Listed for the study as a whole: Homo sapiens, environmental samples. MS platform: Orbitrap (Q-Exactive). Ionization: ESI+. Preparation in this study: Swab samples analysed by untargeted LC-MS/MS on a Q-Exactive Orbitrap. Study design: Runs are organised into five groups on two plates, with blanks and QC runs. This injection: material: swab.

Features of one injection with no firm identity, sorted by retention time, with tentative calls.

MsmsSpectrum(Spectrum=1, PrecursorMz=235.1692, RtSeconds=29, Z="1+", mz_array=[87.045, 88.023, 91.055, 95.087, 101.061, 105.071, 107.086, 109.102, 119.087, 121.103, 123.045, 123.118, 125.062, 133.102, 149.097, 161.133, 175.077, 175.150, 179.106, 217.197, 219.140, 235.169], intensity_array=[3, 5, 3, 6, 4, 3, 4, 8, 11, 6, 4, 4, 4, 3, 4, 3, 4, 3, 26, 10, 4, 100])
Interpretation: Composition C15H23O2+; not identified further. This scan alone may not settle the call.

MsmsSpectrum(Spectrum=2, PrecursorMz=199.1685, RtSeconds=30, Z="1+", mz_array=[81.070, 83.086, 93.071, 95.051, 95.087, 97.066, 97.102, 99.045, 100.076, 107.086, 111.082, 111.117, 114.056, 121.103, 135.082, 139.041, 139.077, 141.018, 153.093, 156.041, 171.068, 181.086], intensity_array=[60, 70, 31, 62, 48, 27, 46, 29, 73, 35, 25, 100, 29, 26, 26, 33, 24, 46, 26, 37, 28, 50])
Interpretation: Composition C12H23O2+; not identified further.

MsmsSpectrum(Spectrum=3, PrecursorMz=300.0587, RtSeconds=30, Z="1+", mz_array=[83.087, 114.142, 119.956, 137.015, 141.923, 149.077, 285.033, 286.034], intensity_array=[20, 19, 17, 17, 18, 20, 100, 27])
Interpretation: Likely siloxane background ion. This scan alone may not settle the call.

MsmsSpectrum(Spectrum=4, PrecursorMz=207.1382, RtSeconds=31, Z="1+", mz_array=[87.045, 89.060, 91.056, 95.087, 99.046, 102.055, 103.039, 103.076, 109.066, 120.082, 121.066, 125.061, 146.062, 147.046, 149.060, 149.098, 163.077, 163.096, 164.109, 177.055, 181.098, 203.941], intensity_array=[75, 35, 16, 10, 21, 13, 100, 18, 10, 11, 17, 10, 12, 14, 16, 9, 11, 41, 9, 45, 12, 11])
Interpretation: Fragments with one fitting formula: 103.076 C5H11O2+, 89.060 C4H9O2+, 87.045 C4H7O2+. Possible markers: 89.060 (polyethylene glycol unit).

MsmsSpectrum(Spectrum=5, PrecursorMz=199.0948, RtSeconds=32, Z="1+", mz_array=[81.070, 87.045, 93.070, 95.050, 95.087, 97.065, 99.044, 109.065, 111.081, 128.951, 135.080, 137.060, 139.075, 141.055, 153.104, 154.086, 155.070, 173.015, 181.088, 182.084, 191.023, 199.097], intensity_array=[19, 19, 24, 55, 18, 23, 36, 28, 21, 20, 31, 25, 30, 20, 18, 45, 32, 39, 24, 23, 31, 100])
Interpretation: Likely formula C10H14O4 ([M+H]+, ion C10H15O4+).
Peak formulas, by exact mass: 81.070 C6H9+ | 87.045 C4H7O2+ | 93.070 C7H9+ | 95.050 C6H7O+ | 97.065 C6H9O+ | 99.044 C5H7O2+ | 109.065 C7H9O+ (loss of C3H6O3) | 111.081 C7H11O+ (loss of C3H4O3) | 135.080 C9H11O+ (loss of CH2O2 + H2O) | 137.060 C8H9O2+ (loss of C2H6O2) | 139.075 C8H11O2+ (loss of C2H4O2) | 141.055 C7H9O3+ (loss of C3H6O) | 155.070 C8H11O3+ (loss of C2H4O) | 199.097 C10H15O4+ (precursor)

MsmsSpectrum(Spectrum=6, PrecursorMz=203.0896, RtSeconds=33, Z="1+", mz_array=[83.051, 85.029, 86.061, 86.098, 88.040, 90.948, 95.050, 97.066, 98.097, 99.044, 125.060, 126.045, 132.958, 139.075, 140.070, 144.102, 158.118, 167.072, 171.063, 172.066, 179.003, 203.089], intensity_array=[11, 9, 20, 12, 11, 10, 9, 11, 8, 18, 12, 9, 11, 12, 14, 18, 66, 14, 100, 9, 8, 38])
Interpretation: Mass differences fit CH4O to 171.063. Fragments with one fitting formula: 98.097 C6H12N+, 86.061 C4H8NO+.

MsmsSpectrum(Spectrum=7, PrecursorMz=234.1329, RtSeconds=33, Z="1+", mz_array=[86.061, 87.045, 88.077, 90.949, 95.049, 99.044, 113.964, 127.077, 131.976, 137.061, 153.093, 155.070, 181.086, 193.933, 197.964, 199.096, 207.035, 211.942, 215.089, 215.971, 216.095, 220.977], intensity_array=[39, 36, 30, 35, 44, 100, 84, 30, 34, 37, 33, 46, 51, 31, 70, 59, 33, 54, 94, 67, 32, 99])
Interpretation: Likely formula C10H16O5 ([M+NH4]+, ion C10H20NO5+). Some main peaks are unassigned, so the spectrum may be mixed.

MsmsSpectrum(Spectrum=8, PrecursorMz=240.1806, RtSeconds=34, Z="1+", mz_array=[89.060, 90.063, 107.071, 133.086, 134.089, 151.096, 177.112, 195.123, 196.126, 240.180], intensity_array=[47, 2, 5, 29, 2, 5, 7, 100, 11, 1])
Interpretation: Likely 3,6,9,12-Tetraoxatetradecan-1-ol, CCOCCOCCOCCOCCO (C10H22O5, [M+NH4]+). Likely class: Organooxygen compounds.
Peak formulas, by exact mass: 89.060 C4H9O2+ | 107.071 C4H11O3+ | 151.096 C6H15O4+ (loss of C4H11NO) | 177.112 C8H17O4+ (loss of C2H9NO) | 195.123 C8H19O5+ (loss of C2H7N) | 240.180 C10H26NO5+ (precursor)
Structure candidates for C10H22O5 [M+NH4]+, most likely first: 3,6,9,12-Tetraoxatetradecan-1-ol, CCOCCOCCOCCOCCO: 73% | not listed: 27%

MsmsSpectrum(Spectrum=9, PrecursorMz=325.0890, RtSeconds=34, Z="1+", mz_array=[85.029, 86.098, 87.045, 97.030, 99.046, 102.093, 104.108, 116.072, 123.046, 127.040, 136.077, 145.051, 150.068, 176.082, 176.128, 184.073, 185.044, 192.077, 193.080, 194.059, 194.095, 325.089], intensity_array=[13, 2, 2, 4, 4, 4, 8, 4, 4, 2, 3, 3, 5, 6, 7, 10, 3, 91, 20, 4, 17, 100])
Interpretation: Tentative composition C13H18NaO8+.
Peak formulas, by exact mass: 85.029 C4H5O2+ | 184.073 C9H12O4+• | 325.089 C13H18NaO8+ (precursor)

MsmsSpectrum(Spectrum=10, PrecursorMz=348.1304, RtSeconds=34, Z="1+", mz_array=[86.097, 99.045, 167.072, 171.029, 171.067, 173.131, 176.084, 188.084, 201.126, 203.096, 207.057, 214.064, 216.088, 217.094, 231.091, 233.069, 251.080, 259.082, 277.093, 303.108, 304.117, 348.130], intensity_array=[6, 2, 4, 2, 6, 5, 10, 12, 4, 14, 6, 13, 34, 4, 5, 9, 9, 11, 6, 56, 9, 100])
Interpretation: [M+H]+ of C15H17N5O5; probably Kinetin Riboside, OCC1OC(n2cnc3c(NCc4ccco4)ncnc32)C(O)C1O or a near isomer.
Peak formulas, by exact mass: 86.097 C5H12N+ | 171.067 C9H7N4+ | 216.088 C10H10N5O+ | 259.082 C12H11N4O3+ (loss of C3H7NO2) | 277.093 C12H13N4O4+ (loss of C3H5NO) | 303.108 C14H15N4O4+ (loss of CH3NO) | 304.117 C14H16N4O4+• | 348.130 C15H18N5O5+ (precursor)
Structure candidates for C15H17N5O5 [M+H]+, most likely first: Kinetin Riboside, OCC1OC(n2cnc3c(NCc4ccco4)ncnc32)C(O)C1O: 48% | CC#Cc1nc(N)c2c(C(N)=O)cn(C3OC(CO)C(O)C3O)c2n1: 6% | not listed: 46%

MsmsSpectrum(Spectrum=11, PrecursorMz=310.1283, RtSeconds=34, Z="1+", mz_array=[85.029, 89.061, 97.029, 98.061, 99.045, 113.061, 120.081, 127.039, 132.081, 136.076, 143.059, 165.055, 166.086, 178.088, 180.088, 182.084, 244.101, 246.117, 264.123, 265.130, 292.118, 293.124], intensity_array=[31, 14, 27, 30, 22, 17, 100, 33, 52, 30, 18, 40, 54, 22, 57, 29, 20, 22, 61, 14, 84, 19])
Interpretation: Mass differences fit H2O to 292.118, CH2O2 to 264.123. Fragments with one fitting formula: 136.076 C8H10NO+, 132.081 C9H10N+, 127.039 C6H7O3+, 120.081 C8H10N+, 98.061 C5H8NO+, 97.029 C5H5O2+, 85.029 C4H5O2+. Possible markers: 136.076 (tyrosine immonium), 120.081 (phenylalanine immonium).

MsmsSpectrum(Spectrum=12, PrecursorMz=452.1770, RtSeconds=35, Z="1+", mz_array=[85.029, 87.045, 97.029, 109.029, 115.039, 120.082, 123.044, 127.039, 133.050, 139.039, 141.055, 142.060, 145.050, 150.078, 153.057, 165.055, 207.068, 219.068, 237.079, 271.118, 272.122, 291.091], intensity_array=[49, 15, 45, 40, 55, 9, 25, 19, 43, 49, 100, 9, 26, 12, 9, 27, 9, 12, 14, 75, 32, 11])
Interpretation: [M+NH4]+ of C18H26O12; a weak lead is COc1cc(OC2OC(COC3OCC(O)(CO)C3O)C(O)C(O)C2O)ccc1O or something close to it.
Peak formulas, by exact mass: 85.029 C4H5O2+ | 87.045 C4H7O2+ | 97.029 C5H5O2+ | 109.029 C6H5O2+ | 115.039 C5H7O3+ | 123.044 C7H7O2+ | 127.039 C6H7O3+ | 133.050 C5H9O4+ | 139.039 C7H7O3+ | 141.055 C7H9O3+ | 145.050 C6H9O4+ | 165.055 C9H9O3+ | 219.068 C15H9NO+• | 237.079 C15H11NO2+• | 271.118 C13H19O6+

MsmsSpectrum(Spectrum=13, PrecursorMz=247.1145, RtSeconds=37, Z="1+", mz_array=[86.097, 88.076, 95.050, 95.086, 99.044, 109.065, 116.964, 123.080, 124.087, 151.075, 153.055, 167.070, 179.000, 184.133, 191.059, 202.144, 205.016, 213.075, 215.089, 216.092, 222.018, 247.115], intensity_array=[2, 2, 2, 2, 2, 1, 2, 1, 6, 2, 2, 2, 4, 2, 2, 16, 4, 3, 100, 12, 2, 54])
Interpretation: Tentative composition C9H20NaO6+. This scan alone may not settle the call.
Peak formulas, by exact mass: 215.089 C8H16NaO5+ (loss of CH4O) | 247.115 C9H20NaO6+ (precursor)

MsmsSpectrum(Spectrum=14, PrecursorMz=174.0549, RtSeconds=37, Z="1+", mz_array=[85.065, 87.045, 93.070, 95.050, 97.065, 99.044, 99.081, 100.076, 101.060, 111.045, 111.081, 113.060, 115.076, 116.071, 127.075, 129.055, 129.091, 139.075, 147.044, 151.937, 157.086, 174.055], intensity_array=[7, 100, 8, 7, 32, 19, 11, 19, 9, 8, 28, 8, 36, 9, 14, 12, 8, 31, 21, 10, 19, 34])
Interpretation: Composition C10H8NO2+; not identified further. Another ion of the same compound would help confirm this. Some main peaks are unassigned, so the spectrum may be mixed.

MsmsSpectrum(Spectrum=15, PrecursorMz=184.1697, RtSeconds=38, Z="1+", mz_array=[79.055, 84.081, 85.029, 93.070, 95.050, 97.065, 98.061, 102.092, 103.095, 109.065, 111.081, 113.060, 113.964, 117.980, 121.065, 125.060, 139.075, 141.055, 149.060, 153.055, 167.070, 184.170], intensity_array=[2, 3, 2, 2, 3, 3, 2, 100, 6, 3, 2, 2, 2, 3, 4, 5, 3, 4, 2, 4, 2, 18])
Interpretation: Likely formula C11H21NO ([M+H]+, ion C11H22NO+).
Peak formulas, by exact mass: 102.092 C5H12NO+ (loss of C6H10) | 184.170 C11H22NO+ (precursor)

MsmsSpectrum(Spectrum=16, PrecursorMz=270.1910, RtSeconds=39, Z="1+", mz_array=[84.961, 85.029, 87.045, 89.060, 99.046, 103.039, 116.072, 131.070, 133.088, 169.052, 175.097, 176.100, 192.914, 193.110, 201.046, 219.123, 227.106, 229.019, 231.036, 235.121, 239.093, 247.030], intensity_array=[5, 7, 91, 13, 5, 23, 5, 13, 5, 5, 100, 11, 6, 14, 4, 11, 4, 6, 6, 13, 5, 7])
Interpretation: Likely formula C11H24O6 ([M+NH4]+, ion C11H28NO6+). This scan alone may not settle the call.
Peak formulas, by exact mass: 85.029 C4H5O2+ | 87.045 C4H7O2+ | 89.060 C4H9O2+ | 103.039 C4H7O3+ | 131.070 C6H11O3+ | 175.097 C8H15O4+ (loss of C3H13NO2)

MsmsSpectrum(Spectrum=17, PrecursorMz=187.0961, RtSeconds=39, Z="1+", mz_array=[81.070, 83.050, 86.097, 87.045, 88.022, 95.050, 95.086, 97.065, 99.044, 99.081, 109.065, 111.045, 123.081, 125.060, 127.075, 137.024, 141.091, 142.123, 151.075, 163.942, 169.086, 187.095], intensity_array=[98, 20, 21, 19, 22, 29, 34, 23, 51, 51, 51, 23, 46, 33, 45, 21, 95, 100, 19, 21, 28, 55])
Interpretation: Mass differences fit H2O to 169.086, CH2O2 to 141.091, C2H4O2 to 127.075, CH2O2 + H2O to 123.081. Fragments with one fitting formula: 141.091 C8H13O2+, 127.075 C7H11O2+, 125.060 C7H9O2+, 123.081 C8H11O+, 111.045 C6H7O2+, 109.065 C7H9O+, 99.081 C6H11O+, 99.044 C5H7O2+, 97.065 C6H9O+, 95.086 C7H11+, 95.050 C6H7O+, 87.045 C4H7O2+, 83.050 C5H7O+, 81.070 C6H9+.

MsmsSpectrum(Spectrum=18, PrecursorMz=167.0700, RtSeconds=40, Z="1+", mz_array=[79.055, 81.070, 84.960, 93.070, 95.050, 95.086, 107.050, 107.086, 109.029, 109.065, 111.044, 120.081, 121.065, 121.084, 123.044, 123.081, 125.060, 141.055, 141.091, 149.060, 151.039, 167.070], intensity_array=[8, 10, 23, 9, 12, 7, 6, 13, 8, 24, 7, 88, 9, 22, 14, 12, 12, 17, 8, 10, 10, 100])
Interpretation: Mass differences fit H2O to 149.060, C2H2O to 125.060, CO2 to 123.081, C3H2O3 to 81.070. Fragments with one fitting formula: 141.055 C7H9O3+, 125.060 C7H9O2+, 123.081 C8H11O+, 123.044 C7H7O2+, 121.065 C8H9O+, 111.044 C6H7O2+, 109.065 C7H9O+, 109.029 C6H5O2+, 107.086 C8H11+, 107.050 C7H7O+, 95.086 C7H11+, 95.050 C6H7O+, 93.070 C7H9+, 81.070 C6H9+, 79.055 C6H7+.

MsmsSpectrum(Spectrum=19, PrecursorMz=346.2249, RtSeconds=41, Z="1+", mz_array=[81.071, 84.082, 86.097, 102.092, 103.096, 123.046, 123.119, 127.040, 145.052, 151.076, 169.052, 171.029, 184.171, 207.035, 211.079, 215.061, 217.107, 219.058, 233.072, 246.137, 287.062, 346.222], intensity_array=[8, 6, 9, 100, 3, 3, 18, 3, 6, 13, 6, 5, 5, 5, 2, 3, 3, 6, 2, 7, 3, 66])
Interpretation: Fragments with one fitting formula: 102.092 C5H12NO+, 86.097 C5H12N+.

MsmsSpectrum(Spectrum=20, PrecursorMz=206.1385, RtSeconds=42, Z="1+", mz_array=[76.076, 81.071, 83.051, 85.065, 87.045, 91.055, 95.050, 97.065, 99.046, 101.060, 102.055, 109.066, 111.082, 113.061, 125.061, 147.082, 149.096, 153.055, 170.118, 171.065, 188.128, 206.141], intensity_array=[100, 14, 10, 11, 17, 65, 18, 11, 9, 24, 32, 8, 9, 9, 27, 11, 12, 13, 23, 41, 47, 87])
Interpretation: Mass differences fit H2O to 188.128, 2 H2O to 170.118. Formula candidates: C9H20NO4+ (score 0.96, explains 55%). If C9H20NO4+: fragments: 188.128 C9H18NO3+, 170.118 C9H16NO2+, 102.055 C4H8NO2+, 101.060 C5H9O2+, 97.065 C6H9O+, 95.050 C6H7O+, 91.055 C7H7+, 85.065 C5H9O+, 76.076 C3H10NO+. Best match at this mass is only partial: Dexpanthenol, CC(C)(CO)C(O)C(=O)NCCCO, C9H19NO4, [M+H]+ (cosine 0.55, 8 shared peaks).

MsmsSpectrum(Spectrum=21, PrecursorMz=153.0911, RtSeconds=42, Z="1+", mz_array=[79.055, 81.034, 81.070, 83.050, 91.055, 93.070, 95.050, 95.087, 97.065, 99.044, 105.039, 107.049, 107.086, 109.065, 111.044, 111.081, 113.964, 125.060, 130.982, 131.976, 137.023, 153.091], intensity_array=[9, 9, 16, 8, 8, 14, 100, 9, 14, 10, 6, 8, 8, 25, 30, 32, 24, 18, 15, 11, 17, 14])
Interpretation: Likely formula C9H12O2 ([M+H]+, ion C9H13O2+).
Peak formulas, by exact mass: 79.055 C6H7+ (loss of C3H6O2) | 81.034 C5H5O+ (loss of C4H8O) | 81.070 C6H9+ (loss of C3H4O2) | 83.050 C5H7O+ (loss of C4H6O) | 91.055 C7H7+ (loss of C2H6O2) | 93.070 C7H9+ (loss of C2H4O2) | 95.050 C6H7O+ (loss of C3H6O) | 97.065 C6H9O+ (loss of C3H4O) | 99.044 C5H7O2+ (loss of C4H6) | 107.049 C7H7O+ (loss of C2H6O) | 107.086 C8H11+ (loss of CH2O2) | 109.065 C7H9O+ (loss of C2H4O) | 111.044 C6H7O2+ (loss of C3H6) | 111.081 C7H11O+ (loss of C2H2O) | 125.060 C7H9O2+ (loss of C2H4) | 153.091 C9H13O2+ (precursor)

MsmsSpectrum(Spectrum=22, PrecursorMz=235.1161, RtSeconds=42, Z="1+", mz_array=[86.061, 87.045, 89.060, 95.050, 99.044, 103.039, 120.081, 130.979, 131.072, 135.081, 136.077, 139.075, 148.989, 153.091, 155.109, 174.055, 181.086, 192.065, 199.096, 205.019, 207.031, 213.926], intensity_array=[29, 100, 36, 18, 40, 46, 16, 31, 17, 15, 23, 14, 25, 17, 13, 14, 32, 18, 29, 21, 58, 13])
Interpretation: Mass differences fit 2 H2O to 199.096, 3 H2O to 181.086. Fragments with one fitting formula: 135.081 C9H11O+, 103.039 C4H7O3+, 99.044 C5H7O2+, 95.050 C6H7O+, 86.061 C4H8NO+.
